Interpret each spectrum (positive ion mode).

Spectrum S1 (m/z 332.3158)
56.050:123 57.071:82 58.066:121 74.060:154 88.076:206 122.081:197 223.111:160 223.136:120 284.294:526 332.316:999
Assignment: Tentative composition C19H42NO3+. Eluted at 5.6 min.
Peak assignments: 56.050: C3H6N+; 57.071: C4H9+; 58.066: C3H8N+; 74.060: C3H8NO+; 88.076: C4H10NO+; 122.081: C4H12NO3+; 284.294: C18H38NO+ loss of CH4O2; 332.316: C19H42NO3+ (precursor)

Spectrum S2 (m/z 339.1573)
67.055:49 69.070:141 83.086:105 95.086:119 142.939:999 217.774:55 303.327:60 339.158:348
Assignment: Small ions: 95.086 C7H11+, 83.086 C6H11+. Eluted at 5.8 min.

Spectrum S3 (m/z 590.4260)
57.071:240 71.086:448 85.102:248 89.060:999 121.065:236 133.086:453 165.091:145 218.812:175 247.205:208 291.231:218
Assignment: [M+NH4]+ of C31H56O9; a weak lead is CCCCCCCCCc1ccc(OCCOCCOCCOCCOCCOCCOCCOCCO)cc1 or something close to it. Class: Phenol ethers. Eluted at 5.8 min.
Candidates for C31H56O9 [M+NH4]+, with the chance of each: 42% CCCCCCCCCc1ccc(OCCOCCOCCOCCOCCOCCOCCOCCO)cc1; 7% CCCCCCC(C)(C)c1ccc(OCCOCCOCCOCCOCCOCCOCCOCCO)cc1; 3% CCC(C)CCC(CC)c1ccc(OCCOCCOCCOCCOCCOCCOCCOCCO)cc1; 48% other
Peak assignments: 57.071: C4H9+; 71.086: C5H11+; 85.102: C6H13+; 121.065: C8H9O+; 165.091: C10H13O2+; 247.205: C17H27O+; 291.231: C19H31O2+

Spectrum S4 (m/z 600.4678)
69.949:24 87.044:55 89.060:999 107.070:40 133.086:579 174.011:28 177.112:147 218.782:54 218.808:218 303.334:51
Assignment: [M+NH4]+ of C30H62O10; probably Polidocanol, CCCCCCCCCCCCOCCOCCOCCOCCOCCOCCOCCOCCOCCO or a near isomer. Class: Organooxygen compounds. Eluted at 5.9 min.
Candidates for C30H62O10 [M+NH4]+, with the chance of each: 86% Polidocanol, CCCCCCCCCCCCOCCOCCOCCOCCOCCOCCOCCOCCOCCO; 14% other
Peak assignments: 87.044: C4H7O2+; 89.060: C4H9O2+; 107.070: C4H11O3+; 133.086: C6H13O3+; 177.112: C8H17O4+

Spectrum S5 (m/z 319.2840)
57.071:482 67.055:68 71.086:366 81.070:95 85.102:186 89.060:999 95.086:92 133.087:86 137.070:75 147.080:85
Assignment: [M+H]+ of C18H38O4; probably Triethylene Glycol Monododecyl Ether, CCCCCCCCCCCCOCCOCCOCCO or a near isomer. Class: Organooxygen compounds. Eluted at 6.0 min.
Candidates for C18H38O4 [M+H]+, with the chance of each: 75% Triethylene Glycol Monododecyl Ether, CCCCCCCCCCCCOCCOCCOCCO; 25% other
Peak assignments: 57.071: C4H9+; 67.055: C5H7+; 71.086: C5H11+; 81.070: C6H9+; 85.102: C6H13+; 95.086: C7H11+

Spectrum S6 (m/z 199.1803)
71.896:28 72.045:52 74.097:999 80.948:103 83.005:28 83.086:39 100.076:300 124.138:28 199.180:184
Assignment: C11H23N2O+; most likely C11H22N2O as [M+H]+. No structure assigned. Eluted at 6.2 min.
Candidates for C11H22N2O [M+H]+, with the chance of each: 19% 3-cyclohexyl-1,1-diethylurea, CCN(CC)C(=O)NC1CCCCC1; 81% other
Peak assignments: 72.045: C3H6NO+ loss of C8H17N; 74.097: C4H12N+ loss of C7H11NO; 100.076: C5H10NO+ loss of C6H13N; 199.180: C11H23N2O+ (precursor)

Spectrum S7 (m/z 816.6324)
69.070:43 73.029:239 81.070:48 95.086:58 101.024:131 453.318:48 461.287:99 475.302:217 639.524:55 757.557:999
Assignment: Small ions: 101.024 C4H5O3+, 95.086 C7H11+. Eluted at 6.3 min.

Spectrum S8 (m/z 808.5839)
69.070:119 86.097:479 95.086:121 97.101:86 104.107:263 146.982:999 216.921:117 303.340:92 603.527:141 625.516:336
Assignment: C44H84NNaO8P+; most likely C44H84NO8P as [M+Na]+. No structure assigned. Class: Glycerophospholipids. Eluted at 6.3 min.
Peak assignments: 69.070: C5H9+; 86.097: C5H12N+; 95.086: C7H11+; 97.101: C7H13+; 104.107: C5H14NO+; 146.982: C2H5NaO4P+

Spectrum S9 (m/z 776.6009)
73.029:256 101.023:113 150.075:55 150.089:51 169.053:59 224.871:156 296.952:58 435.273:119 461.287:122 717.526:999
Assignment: Tentative composition C44H83NNaO8+. Eluted at 6.3 min.
Peak assignments: 73.029: C3H5O2+; 101.023: C4H5O3+; 150.089: C7H13NNaO+; 461.287: C25H42NaO6+; 717.526: C41H74NaO8+ loss of C3H9N

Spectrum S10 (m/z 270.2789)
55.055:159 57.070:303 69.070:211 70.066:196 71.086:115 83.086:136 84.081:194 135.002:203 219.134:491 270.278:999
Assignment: C17H36NO+; most likely C17H35NO as [M+H]+. No structure assigned. Eluted at 6.7 min.
Candidates for C17H35NO [M+H]+, with the chance of each: 14% 1-nitrosoheptadecane, CCCCCCCCCCCCCCCCCN=O; 86% other
Peak assignments: 55.055: C4H7+; 57.070: C4H9+; 69.070: C5H9+; 70.066: C4H8N+; 71.086: C5H11+ loss of C12H25NO; 83.086: C6H11+ loss of C11H25NO; 84.081: C5H10N+ loss of C12H26O; 270.278: C17H36NO+ (precursor)

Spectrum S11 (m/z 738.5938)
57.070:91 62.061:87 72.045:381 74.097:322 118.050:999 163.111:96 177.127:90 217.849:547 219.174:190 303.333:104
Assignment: Small ions: 118.050 C4H8NO3+. Eluted at 7.2 min.

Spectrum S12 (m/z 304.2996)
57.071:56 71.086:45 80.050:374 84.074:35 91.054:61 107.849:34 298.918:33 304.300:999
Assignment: [M]+ of C21H38N; a weak lead is Benzododecinium, CCCCCCCCCCCC[N+](C)(C)Cc1ccccc1 or something close to it. Eluted at 7.8 min.
Candidates for C21H38N [M]+, with the chance of each: 66% Benzododecinium, CCCCCCCCCCCC[N+](C)(C)Cc1ccccc1; 6% Cetylpyridinium, CCCCCCCCCCCCCCCC[n+]1ccccc1; 28% other
Peak assignments: 57.071: C4H9+; 71.086: C5H11+; 80.050: C5H6N+; 91.054: C7H7+; 304.300: C21H38N+ (precursor)

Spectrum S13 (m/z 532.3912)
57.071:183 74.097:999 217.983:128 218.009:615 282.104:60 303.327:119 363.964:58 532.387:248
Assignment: Tentative composition C32H55NO3P+. A better scan would help confirm this. Eluted at 7.9 min.
Peak assignments: 57.071: C4H9+; 532.387: C32H55NO3P+ (precursor)

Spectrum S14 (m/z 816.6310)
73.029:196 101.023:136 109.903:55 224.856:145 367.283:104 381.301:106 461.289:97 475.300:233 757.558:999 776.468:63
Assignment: Mass differences fit C3H9N to 757.558. Small ions: 101.023 C4H5O3+. Eluted at 8.0 min.

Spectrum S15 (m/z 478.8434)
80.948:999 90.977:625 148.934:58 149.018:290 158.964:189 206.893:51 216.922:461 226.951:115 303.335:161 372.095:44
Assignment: Reads as inorganic or metal-containing ion. Eluted at 8.0 min.

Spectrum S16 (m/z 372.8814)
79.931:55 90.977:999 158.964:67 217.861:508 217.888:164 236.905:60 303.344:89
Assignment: Reads as inorganic or metal-containing ion. Eluted at 8.1 min.

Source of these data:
Source: Escherichia coli
Acquired on: Q Exactive HF
Study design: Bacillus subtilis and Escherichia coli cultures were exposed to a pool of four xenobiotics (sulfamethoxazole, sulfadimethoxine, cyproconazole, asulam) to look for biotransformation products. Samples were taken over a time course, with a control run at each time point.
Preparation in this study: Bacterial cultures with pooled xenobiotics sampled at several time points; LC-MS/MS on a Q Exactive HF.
Time: time point 0
Method: Q Exactive HF
Dataset: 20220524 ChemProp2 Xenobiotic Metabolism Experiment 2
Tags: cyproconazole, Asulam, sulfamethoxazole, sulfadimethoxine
